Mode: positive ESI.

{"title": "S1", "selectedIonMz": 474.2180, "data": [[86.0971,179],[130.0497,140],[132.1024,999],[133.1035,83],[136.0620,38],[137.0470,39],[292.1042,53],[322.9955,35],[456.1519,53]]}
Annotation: Fragments with one fitting formula: 132.1024 C6H14NO2+, 130.0497 C5H8NO3+, 86.0971 C5H12N+. RT 25 s.

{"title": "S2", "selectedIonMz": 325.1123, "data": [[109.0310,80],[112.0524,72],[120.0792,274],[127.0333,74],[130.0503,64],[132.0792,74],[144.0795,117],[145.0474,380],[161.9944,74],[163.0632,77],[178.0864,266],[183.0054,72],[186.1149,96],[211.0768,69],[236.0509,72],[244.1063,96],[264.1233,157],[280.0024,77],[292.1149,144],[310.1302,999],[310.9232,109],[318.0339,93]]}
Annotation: Losses from the precursor: C6H12O6 to 145.0474. Fragments with one fitting formula: 130.0503 C5H8NO3+. RT 51 s.

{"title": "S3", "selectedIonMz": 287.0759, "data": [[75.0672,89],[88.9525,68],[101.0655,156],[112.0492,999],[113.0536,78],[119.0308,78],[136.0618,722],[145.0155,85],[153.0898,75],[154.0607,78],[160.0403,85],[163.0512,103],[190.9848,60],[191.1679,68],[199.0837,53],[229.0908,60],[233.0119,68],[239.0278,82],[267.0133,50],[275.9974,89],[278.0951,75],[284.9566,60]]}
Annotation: Tentative composition C11H12N4NaO4+. This ion alone may not settle the call. RT 69 s.

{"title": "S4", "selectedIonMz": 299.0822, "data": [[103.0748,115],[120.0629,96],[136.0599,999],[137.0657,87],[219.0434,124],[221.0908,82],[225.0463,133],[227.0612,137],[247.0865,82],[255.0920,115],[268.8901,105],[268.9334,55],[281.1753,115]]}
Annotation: Losses from the precursor: CO2 to 255.0920. Formula candidates: C11H15N4O4S+, score 0.27. RT 109 s.

{"title": "S5", "selectedIonMz": 402.1768, "data": [[104.0590,64],[120.0778,90],[129.1033,150],[156.0679,57],[213.1205,71],[215.1289,60,"C11H19O4+ (C7H9NO5 lost)"],[225.1595,62],[228.1397,71],[240.1237,999,"C12H18NO4+ (C6H10O5 lost)"],[241.1288,73],[242.0461,60],[264.1763,57],[300.1487,71],[301.1255,86,"C14H21O7+ (C4H7NO2 lost)"],[354.0417,80],[357.2256,73],[381.2403,60],[385.2037,62],[389.0785,82],[395.8969,60],[399.6955,69],[400.1918,99]]}
Annotation: Likely formula C18H27NO9 ([M+H]+, ion C18H28NO9+). A better scan would help confirm this. RT 199 s.

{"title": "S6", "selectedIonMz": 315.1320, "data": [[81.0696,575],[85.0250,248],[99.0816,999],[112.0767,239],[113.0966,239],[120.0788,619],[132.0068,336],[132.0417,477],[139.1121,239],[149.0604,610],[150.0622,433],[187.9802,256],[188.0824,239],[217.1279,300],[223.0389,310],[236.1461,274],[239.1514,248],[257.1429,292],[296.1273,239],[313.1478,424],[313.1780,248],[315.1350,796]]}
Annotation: Fragments with one fitting formula: 139.1121 C9H15O+, 113.0966 C7H13O+, 81.0696 C6H9+. RT 248 s.

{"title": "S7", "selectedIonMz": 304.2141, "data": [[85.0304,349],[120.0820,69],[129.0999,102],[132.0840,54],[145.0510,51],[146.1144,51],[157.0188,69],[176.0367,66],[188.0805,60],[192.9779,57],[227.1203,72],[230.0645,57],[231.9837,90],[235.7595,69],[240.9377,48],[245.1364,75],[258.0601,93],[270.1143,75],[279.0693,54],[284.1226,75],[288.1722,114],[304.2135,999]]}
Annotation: Tentative composition C15H30NO5+. A better scan would help confirm this. RT 250 s.

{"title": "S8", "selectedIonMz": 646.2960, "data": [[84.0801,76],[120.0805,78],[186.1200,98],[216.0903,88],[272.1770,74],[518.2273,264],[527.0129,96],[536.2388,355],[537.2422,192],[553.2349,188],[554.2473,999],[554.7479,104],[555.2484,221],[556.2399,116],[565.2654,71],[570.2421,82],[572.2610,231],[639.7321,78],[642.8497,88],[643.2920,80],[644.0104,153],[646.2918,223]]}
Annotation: Fragments with one fitting formula: 120.0805 C8H10N+, 84.0801 C5H10N+. RT 310 s.

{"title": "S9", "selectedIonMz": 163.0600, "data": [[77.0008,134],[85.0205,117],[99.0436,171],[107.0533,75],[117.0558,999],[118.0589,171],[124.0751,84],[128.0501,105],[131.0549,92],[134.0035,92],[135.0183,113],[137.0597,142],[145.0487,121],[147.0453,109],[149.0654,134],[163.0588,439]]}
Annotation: Composition C6H11O5+; not identified further. RT 322 s.

{"title": "S10", "selectedIonMz": 244.1908, "data": [[83.0853,34],[97.1016,33],[163.1488,121,"C12H19+ (CH7NO3 lost)"],[164.1512,33],[173.1343,47],[180.1732,80,"C12H22N+ (CH2O2 + H2O lost)"],[181.1608,46],[198.1863,52],[208.1705,44,"C13H22NO+ (2 H2O lost)"],[226.1808,999,"C13H24NO2+ (H2O lost)"],[227.1836,143],[244.1923,107,"precursor"]]}
Annotation: Likely formula C13H25NO3 ([M+H]+, ion C13H26NO3+). A better scan would help confirm this. RT 344 s.

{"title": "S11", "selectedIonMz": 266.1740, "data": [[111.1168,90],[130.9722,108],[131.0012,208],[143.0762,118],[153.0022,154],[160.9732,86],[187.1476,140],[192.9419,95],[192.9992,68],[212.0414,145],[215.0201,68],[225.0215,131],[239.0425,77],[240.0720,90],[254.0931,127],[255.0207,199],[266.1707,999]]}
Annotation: Composition C13H25NNaO3+; not identified further. This ion alone may not settle the call. RT 344 s.

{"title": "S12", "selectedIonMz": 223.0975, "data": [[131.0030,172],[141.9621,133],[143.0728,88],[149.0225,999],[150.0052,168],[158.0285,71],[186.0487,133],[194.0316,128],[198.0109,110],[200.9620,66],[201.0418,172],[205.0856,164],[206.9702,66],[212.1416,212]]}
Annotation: Likely formula C12H14O4 ([M+H]+, ion C12H15O4+). RT 351 s.

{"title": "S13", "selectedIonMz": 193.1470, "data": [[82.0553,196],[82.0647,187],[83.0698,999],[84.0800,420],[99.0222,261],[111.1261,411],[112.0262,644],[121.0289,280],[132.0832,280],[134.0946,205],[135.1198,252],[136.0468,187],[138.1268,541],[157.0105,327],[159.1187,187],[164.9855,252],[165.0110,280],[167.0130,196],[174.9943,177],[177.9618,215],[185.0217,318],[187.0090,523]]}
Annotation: Unassigned. RT 391 s.

{"title": "S14", "selectedIonMz": 163.0607, "data": [[81.0358,79],[83.0480,55,"C5H7O+ (CH4O4 lost)"],[87.0421,64],[89.0594,85,"C4H9O2+ (C2H2O3 lost)"],[99.0442,152,"C5H7O2+ (CH2O2 + H2O lost)"],[111.1180,58],[117.0545,999,"C5H9O3+ (CH2O2 lost)"],[118.0579,222],[119.9555,100],[121.1008,85],[127.0395,164,"C6H7O3+ (2 H2O lost)"],[135.0800,70],[150.0364,82],[152.0812,182],[161.0807,91],[163.0597,319,"precursor"]]}
Annotation: Tentative composition C6H11O5+. This ion alone may not settle the call. RT 393 s.

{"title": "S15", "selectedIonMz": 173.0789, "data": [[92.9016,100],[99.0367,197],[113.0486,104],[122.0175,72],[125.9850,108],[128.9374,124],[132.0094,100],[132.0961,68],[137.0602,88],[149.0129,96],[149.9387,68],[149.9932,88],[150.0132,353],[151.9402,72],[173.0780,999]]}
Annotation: Tentative composition C6H14NaO4+. The call may need more than this one scan. RT 402 s.

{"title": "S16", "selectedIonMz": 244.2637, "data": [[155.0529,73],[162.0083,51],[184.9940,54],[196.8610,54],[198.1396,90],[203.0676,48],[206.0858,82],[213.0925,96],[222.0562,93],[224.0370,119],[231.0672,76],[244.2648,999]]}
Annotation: Tentative composition C15H34NO+. RT 403 s.

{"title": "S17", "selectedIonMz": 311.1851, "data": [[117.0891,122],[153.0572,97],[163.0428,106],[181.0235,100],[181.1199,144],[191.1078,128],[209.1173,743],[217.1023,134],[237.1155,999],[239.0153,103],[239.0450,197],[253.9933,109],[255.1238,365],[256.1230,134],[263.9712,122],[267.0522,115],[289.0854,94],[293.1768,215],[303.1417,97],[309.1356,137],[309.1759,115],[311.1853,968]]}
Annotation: Tentative composition C17H27O5+. The call may need more than this one scan. Some main peaks are unassigned, so the spectrum may be mixed. RT 406 s.

{"title": "S18", "selectedIonMz": 281.1400, "data": [[85.0254,42],[87.0415,38],[88.0500,69],[97.0639,54,"C6H9O+ (C9H12O4 lost)"],[99.0415,67],[107.0864,85,"C8H11+ (C7H10O5 lost)"],[111.0427,46,"C6H7O2+ (C9H14O3 lost)"],[117.0553,33],[129.0569,167],[134.9400,50],[135.0318,46],[135.0805,999,"C9H11O+ (C6H10O4 lost)"],[136.0814,106],[147.0662,92],[148.0570,38],[160.1109,33],[178.0764,58],[213.0662,36],[215.0654,36],[239.0405,48],[247.0464,38],[250.2497,46]]}
Annotation: Tentative composition C15H21O5+. A better scan would help confirm this. RT 436 s.

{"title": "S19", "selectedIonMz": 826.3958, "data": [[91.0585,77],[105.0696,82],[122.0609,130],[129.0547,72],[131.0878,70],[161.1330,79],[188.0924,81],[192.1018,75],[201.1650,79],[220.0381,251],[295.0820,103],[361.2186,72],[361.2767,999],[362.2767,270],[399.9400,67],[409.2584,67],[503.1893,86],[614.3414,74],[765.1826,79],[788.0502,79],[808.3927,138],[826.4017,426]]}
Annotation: Fragments with one fitting formula: 161.1330 C12H17+, 122.0609 C7H8NO+, 105.0696 C8H9+. RT 449 s.

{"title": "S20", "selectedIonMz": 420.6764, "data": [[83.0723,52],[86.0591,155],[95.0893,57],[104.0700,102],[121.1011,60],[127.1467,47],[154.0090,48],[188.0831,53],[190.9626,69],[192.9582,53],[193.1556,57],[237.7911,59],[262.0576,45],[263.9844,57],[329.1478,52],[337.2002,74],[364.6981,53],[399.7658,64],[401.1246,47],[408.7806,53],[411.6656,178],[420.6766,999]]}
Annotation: Fragments with one fitting formula: 121.1011 C9H13+, 104.0700 C4H10NO2+, 86.0591 C4H8NO+. RT 452 s.

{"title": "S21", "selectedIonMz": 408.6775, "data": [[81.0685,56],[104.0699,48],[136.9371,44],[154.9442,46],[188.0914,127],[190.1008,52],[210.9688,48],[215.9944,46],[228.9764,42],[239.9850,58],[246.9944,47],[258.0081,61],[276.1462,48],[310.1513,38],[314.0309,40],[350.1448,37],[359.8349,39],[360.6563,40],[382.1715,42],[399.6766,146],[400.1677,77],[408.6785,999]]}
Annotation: Fragments with one fitting formula: 104.0699 C4H10NO2+. RT 466 s.

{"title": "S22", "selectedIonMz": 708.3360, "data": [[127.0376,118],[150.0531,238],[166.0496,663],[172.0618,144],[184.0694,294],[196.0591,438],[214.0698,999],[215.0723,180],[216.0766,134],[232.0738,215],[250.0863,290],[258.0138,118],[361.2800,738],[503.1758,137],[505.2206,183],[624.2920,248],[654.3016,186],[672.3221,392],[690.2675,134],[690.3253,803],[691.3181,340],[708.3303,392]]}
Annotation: Losses from the precursor: H2O to 690.3253, 3 H2O to 654.3016. RT 466 s.

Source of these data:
Species: Mus musculus
Mass spectrometer: maXis
Treatment: poly I:C, Streptococcus
Material: fetal liver
Study: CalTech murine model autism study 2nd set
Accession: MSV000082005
